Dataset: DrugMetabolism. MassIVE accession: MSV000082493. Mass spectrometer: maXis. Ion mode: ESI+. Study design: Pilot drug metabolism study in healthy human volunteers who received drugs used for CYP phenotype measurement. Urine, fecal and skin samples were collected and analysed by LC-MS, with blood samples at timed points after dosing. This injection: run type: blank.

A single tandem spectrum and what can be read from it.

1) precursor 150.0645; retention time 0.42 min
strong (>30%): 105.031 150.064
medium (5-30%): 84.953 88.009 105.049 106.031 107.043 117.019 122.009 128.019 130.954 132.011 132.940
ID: Ranked ion formulas (unconfirmed): C7H8N3O+ (score 0.08, explains 28%). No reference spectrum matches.
